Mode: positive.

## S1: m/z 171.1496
171.1494:999[precursor] 89.0711:915[C3H9N2O+ (loss of C6H10)] 72.0448:496[C3H6NO+ (loss of C6H13N)] 83.0858:291[C6H11+ (loss of C3H8N2O)] 55.0548:194[C4H7+] 69.0703:180[C5H9+] 97.1013:144[C7H13+ (loss of C2H6N2O)] 139.0390:127 111.0441:92 107.0856:77[C8H11+ (loss of CH8N2O)] 125.0960:73 67.0547:66[C5H7+] 135.1169:62 93.0701:58[C7H9+ (loss of C2H10N2O)] 95.0856:58[C7H11+ (loss of C2H8N2O)] 81.0701:55[C6H9+ (loss of C3H10N2O)] 153.0912:51 97.0649:32
Interpretation: Likely formula C9H18N2O ([M+H]+, ion C9H19N2O+). Estimated probability 0.86. Observed at 25 s.
Possible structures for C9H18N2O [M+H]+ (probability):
  3-Cyclohexyl-1,1-dimethylurea, CN(C)C(=O)NC1CCCCC1: 0.30
  something else: 0.70

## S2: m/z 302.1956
302.1959:999[precursor] 102.0915:986[C5H12NO+] 202.1075:365[C9H16NO4+] 123.1169:269[C9H15+] 162.0764:91[C6H12NO4+] 81.0701:81[C6H9+] 145.0499:70[C6H9O4+] 62.0605:66[C2H8NO+] 151.0392:57[C8H7O3+] 85.0648:50[C5H9O+] 84.0810:45[C5H10N+] 215.0590:38 233.0696:37 128.1070:33
Interpretation: Tentatively CC1(C)CC(OC(=O)CCC(=O)O)CC(C)(C)N1CCO or a related isomer (C15H27NO5, [M+H]+). Estimated probability 0.51. Observed at 37 s.
Possible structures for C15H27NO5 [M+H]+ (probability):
  CC1(C)CC(O)CC(C)(C)N1CCOC(=O)CCC(=O)O: 0.30
  CC1(C)CC(OC(=O)CCC(=O)O)CC(C)(C)N1CCO: 0.30
  something else: 0.40

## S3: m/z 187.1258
88.0218:999[C3H6NS+ (loss of C6H13N)] 187.1270:459[precursor] 83.0856:116[C6H11+] 95.0857:79[C7H11+ (loss of C2H8N2S)] 81.0703:75[C6H9+] 85.0288:72 128.1080:69 133.0907:69 69.0701:69[C5H9+] 55.0548:67[C4H7+] 96.9663:63 57.0705:57[C4H9+] 52.9169:51
Interpretation: Likely 3-cyclohexyl-1,1-dimethylthiourea, CN(C)C(=S)NC1CCCCC1 (C9H18N2S, [M+H]+). Estimated probability 0.74. Observed at 21 s.
Possible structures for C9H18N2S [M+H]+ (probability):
  3-cyclohexyl-1,1-dimethylthiourea, CN(C)C(=S)NC1CCCCC1: 0.74
  something else: 0.26

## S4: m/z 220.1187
185.0811:999[C9H13O4+ (loss of H2O + NH3)] 167.0704:408[C9H11O3+ (loss of 2 H2O + NH3)] 90.0551:332[C3H8NO2+] 139.0757:290[C8H11O2+ (loss of CH7NO3)] 149.0600:247[C9H9O2+ (loss of H9NO3)] 143.0704:241[C7H11O3+ (loss of C2H7NO2)] 121.0649:236[C8H9O+ (loss of CH9NO4)] 203.0914:234[C9H15O5+ (loss of NH3)] 176.1184:195 90.9767:183 125.0597:177[C7H9O2+ (loss of C2H9NO3)] 141.0548:165[C7H9O3+ (loss of C2H9NO2)] 193.0381:131 175.0275:129 84.9599:123 95.0607:113 56.9653:113 60.0449:111[C2H6NO+]
Interpretation: Best ion formula, uncertain: C9H18NO5+. This scan alone may not settle the call. Estimated probability 0.80. Observed at 39 s.

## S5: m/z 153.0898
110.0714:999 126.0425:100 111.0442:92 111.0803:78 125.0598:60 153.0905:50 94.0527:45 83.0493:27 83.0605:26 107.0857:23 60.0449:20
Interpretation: Likely formula C9H12O2 ([M+H]+, ion C9H13O2+). Observed at 28 s.

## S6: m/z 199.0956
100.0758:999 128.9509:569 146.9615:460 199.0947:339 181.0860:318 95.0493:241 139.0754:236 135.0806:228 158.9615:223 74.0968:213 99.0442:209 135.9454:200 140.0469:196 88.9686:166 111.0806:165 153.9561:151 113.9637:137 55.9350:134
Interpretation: Composition C10H15O4+; not identified further. This scan alone may not settle the call. Some main peaks are unassigned, so the spectrum may be mixed. Observed at 33 s.

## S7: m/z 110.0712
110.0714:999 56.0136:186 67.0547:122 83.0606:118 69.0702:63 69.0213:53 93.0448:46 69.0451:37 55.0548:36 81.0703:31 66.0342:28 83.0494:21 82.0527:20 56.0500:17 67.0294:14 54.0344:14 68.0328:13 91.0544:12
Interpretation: Likely formula C5H7N3 ([M+H]+, ion C5H8N3+). Observed at 30 s.

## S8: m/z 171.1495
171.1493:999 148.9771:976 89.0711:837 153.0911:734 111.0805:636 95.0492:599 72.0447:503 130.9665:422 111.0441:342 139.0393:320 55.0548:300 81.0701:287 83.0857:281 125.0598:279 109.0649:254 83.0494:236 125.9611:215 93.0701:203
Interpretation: Composition C9H19N2O+; not identified further. This scan alone may not settle the call. Observed at 39 s.

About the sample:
Sample origin: Homo sapiens
Instrument: Q Exactive
Study design: Metabolomics of human urine, feces and swabs of skin, oral, nasal, anal and vaginal sites from women living along an urbanization gradient, from jungle villages to the city. The design compares rural and urban living within each body site.
Clinical group: healthy
Material: oral cavity
Extract: ethanol-water (9:1)
Method: C18 positive ESI, Q Exactive
Title: Amerindians UrbanizationGradient
Keywords: feces, urine, skin, urban
Repository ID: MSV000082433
